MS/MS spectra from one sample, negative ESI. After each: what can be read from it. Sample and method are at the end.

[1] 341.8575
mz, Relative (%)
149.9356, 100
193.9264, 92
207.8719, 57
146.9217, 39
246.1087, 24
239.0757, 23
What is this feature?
Reads as inorganic or metal-containing ion. Eluted at 0.5 min. Energy setting: 21.5.

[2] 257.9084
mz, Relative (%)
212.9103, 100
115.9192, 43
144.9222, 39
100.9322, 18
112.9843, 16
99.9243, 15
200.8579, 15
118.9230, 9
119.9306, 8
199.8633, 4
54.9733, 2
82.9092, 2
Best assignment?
Reads as inorganic or metal-containing ion. Eluted at 0.6 min. Energy setting: 21.5.

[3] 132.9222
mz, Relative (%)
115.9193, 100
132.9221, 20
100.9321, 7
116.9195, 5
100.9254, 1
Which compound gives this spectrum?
Reads as inorganic or metal-containing ion. A better scan would help confirm this. Eluted at 0.5 min. Energy setting: 21.5.

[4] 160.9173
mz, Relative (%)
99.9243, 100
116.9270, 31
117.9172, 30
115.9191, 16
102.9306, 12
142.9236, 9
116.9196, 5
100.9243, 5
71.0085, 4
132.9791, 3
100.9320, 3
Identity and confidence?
Reads as inorganic or metal-containing ion. The spectrum may be mixed. Eluted at 0.6 min. Energy setting: 21.5.

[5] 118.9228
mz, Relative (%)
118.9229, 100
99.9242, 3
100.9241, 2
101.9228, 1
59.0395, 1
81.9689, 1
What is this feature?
Reads as inorganic or metal-containing ion. Eluted at 0.6 min. Energy setting: 21.5.

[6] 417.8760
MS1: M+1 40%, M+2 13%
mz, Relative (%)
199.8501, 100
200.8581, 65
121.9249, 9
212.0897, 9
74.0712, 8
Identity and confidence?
Reads as inorganic or metal-containing ion. Eluted at 0.6 min. Energy setting: 21.5.

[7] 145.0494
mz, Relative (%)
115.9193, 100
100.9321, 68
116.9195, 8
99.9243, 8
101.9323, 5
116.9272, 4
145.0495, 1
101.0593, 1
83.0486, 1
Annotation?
Reads as inorganic or metal-containing ion. The spectrum may be mixed. Eluted at 0.6 min. Energy setting: 21.5.

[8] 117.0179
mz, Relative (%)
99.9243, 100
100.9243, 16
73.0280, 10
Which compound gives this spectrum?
Reads as inorganic or metal-containing ion. The spectrum may be mixed. Eluted at 0.6 min. Energy setting: 21.5.

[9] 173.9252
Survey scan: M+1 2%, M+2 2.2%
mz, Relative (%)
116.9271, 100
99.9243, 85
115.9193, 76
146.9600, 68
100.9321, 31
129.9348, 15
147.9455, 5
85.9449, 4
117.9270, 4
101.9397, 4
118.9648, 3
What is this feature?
Reads as inorganic or metal-containing ion. Eluted at 0.6 min. Energy setting: 21.5.

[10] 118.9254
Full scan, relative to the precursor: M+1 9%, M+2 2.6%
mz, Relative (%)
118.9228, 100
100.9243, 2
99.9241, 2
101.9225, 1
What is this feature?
Reads as inorganic or metal-containing ion. Eluted at 0.6 min. Energy setting: 21.5.

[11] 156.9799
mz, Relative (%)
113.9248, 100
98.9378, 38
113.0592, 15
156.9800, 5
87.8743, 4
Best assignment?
Reads as inorganic or metal-containing ion. Eluted at 0.6 min. Energy setting: 21.5.

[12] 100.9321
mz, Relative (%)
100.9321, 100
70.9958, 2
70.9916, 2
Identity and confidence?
Reads as inorganic or metal-containing ion. A better scan would help confirm this. Eluted at 0.5 min. Energy setting: 21.5.

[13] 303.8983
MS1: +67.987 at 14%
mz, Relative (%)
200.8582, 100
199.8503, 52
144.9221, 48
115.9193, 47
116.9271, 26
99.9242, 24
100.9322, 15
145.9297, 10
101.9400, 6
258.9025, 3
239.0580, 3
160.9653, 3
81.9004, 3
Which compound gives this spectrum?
Reads as inorganic or metal-containing ion. Eluted at 0.6 min. Energy setting: 21.5.

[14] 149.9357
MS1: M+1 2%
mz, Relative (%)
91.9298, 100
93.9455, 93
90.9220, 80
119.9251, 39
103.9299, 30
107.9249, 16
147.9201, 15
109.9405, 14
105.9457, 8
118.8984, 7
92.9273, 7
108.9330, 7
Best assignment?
Reads as inorganic or metal-containing ion. Eluted at 0.6 min. Energy setting: 21.5.

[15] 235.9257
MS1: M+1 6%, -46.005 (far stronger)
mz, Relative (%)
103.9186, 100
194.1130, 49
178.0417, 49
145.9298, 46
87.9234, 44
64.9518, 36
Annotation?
Reads as inorganic or metal-containing ion. Eluted at 0.6 min. Energy setting: 21.5.

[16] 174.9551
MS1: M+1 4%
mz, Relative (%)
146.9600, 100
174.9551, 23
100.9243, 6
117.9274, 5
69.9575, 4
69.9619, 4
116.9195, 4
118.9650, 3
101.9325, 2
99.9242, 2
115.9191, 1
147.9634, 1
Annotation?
Reads as inorganic or metal-containing ion. Eluted at 0.6 min. Energy setting: 21.5.

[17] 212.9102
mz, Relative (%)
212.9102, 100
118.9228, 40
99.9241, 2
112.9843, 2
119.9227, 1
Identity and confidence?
Reads as inorganic or metal-containing ion. Eluted at 0.6 min. Energy setting: 21.5.

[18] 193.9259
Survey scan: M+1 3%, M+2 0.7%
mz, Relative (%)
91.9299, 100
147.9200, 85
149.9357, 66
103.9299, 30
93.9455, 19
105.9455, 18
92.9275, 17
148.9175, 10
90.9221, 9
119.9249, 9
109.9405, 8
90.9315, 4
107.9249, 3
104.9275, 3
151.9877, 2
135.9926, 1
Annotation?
Reads as inorganic or metal-containing ion. Eluted at 0.5 min. Energy setting: 21.5.

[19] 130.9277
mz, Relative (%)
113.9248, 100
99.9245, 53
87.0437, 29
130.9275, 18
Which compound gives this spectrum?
Reads as inorganic or metal-containing ion. Eluted at 0.6 min. Energy setting: 21.5.

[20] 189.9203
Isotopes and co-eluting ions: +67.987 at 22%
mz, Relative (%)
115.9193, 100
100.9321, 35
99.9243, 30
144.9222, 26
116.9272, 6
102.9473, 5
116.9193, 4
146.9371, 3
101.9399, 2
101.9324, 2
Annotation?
Reads as inorganic or metal-containing ion. Eluted at 0.6 min. Energy setting: 21.5.

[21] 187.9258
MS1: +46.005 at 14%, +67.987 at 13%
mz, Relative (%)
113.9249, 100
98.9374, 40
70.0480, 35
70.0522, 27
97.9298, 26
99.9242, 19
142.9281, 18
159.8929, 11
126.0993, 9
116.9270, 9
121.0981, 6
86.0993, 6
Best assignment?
Reads as inorganic or metal-containing ion. Eluted at 0.6 min. Energy setting: 21.5.

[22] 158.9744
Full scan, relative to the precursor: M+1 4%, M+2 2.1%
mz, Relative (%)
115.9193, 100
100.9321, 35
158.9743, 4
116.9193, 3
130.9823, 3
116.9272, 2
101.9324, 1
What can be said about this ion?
Reads as inorganic or metal-containing ion. Eluted at 0.5 min. Energy setting: 21.5.

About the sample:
Source: Solanum lycopersicum
MS platform: Thermo Q Exactive Plus Orbitrap
Preparation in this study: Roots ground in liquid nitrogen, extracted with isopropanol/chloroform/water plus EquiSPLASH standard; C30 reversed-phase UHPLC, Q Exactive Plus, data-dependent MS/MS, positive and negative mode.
Material: roots
Extract: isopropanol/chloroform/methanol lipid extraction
Method: C30 reversed phase, negative mode
Treatment: control (no waterlogging)
Strain: Moneymaker
Title: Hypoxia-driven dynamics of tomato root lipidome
